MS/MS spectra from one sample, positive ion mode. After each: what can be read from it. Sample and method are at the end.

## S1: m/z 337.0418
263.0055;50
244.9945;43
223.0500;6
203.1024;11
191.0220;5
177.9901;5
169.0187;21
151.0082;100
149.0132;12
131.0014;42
Likely metal adduct ion. RT = 210 s

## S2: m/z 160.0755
160.0762;100 (C10H10NO+ precursor)
143.0730;12 (C10H9N+•)
132.0809;71 (C9H10N+ loss of CO)
131.0715;11
130.0653;66 (C9H8N+ loss of CH2O)
120.0558;9
119.0607;9
117.0576;16 (C8H7N+•)
115.0543;23 (C9H7+ loss of CH3NO)
70.0652;15
Tentatively quinolin-4-ylmethanol, OCc1ccnc2ccccc12 or a related isomer (C10H9NO, [M+H]+). RT = 237 s.
Structure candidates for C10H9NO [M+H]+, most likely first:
  quinolin-4-ylmethanol, OCc1ccnc2ccccc12, p=43%
  something else, p=57%

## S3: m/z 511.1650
269.0748;5
268.0810;13
267.0778;100
204.0824;2
203.0794;23 (C9H12N2NaO2+)
Ion formula probably C20H32N4NaO6S2+. RT = 250 s

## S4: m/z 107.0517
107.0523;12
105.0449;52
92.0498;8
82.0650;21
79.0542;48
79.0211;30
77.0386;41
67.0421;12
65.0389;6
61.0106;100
C4H11OS+; most likely C4H10OS as [M+H]+. No structure assigned. RT = 265 s

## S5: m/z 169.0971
169.0975;18 (C8H13N2O2+ precursor)
122.0854;7
121.0843;56
120.0811;15
109.0762;11 (C6H9N2+ loss of C2H4O2)
104.0577;14
98.0602;25 (C5H8NO+ loss of C3H5NO)
96.0811;10 (C6H10N+ loss of C2H3NO2)
72.0445;19 (C3H6NO+ loss of C5H7NO)
70.0651;100 (C4H8N+ loss of C4H5NO2)
Tentatively Cyclo(-Ala-Pro), CC1N=C(O)C2CCCN2C1=O or a related isomer (C8H12N2O2, [M+H]+). RT = 268 s.
Structure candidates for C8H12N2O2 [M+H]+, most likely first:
  Cyclo(-Ala-Pro), CC1N=C(O)C2CCCN2C1=O, p=37%
  CN1CC(=O)N2CCCC2C1=O, p=11%
  something else, p=52%

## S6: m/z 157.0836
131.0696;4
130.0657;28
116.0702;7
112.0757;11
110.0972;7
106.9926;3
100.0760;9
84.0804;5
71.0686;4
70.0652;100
Small ions: 116.0702 C5H10NO2+. RT = 288 s

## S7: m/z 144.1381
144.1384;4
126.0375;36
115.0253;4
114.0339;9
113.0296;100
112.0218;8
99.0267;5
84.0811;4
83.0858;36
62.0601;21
C8H18NO+; most likely C8H17NO as [M+H]+. No structure assigned. Some main peaks are unassigned, so the spectrum may be mixed. RT = 305 s

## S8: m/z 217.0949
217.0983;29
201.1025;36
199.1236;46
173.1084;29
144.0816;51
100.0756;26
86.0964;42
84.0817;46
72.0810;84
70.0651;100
Small ions: 86.0964 C5H12N+, 84.0817 C5H10N+, 72.0810 C4H10N+, 70.0651 C4H8N+. RT = 322 s

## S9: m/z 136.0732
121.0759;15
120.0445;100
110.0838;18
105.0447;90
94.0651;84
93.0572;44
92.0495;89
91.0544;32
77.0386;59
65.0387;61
Ion formula C6H11NNaO+; adduct and structure open. This ion alone may not settle the call. RT = 378 s

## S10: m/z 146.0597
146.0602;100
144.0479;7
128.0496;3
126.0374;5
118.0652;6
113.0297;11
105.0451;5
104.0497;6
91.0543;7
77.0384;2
Ion formula C9H8NO+; adduct and structure open. RT = 379 s

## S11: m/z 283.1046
265.1549;25
241.1549;89
215.1186;28 (C13H15N2O+ loss of CHNaO2)
197.1288;33
183.1132;32
128.0708;100 (C6H10NO2+)
114.0918;22 (C6H12NO+)
100.0754;31 (C5H10NO+)
84.0808;36 (C5H10N+)
70.0649;36 (C4H8N+)
Tentatively 3-(1H-indol-3-yl)-2-(2-oxopropylamino)propanoic acid, CC(=O)CNC(Cc1c[nH]c2ccccc12)C(=O)O or a related isomer (C14H16N2O3, [M+Na]+). This ion alone may not settle the call. RT = 388 s

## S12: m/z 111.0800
105.0449;18
97.0651;17 (C6H9O+ loss of CH2)
96.0810;53
86.0601;50
82.0652;15
79.0543;100 (C6H7+ loss of CH4O)
77.0386;12 (C6H5+ loss of CH6O)
69.0699;67 (C5H9+ loss of C2H2O)
69.0333;15 (C4H5O+ loss of C3H6)
67.0542;14 (C5H7+ loss of C2H4O)
C7H11O+; most likely C7H10O as [M+H]+. No structure assigned. RT = 395 s

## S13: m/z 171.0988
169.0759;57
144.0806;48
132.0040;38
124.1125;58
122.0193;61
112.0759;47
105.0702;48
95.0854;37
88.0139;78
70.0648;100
Unassigned. RT = 413 s

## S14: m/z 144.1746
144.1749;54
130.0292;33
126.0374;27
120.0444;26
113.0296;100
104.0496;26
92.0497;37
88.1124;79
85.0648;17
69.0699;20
C9H22N+; most likely C9H21N as [M+H]+. No structure assigned. Some main peaks are unassigned, so the spectrum may be mixed. RT = 426 s

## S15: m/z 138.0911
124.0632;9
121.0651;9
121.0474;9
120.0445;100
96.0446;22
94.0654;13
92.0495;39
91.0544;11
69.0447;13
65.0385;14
Ion formula C8H12NO+; adduct and structure open. Some main peaks are unassigned, so the spectrum may be mixed. RT = 432 s

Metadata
Mass spectrometer: maXis
Preparation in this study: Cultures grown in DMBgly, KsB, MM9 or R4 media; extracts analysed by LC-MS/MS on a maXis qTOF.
Run details: medium: R4; run type: medium control
Project: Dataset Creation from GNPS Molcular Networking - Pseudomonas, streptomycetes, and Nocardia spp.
Keywords: paired omics, Pseudomonas, Nocardia, Streptomycetes
Accession: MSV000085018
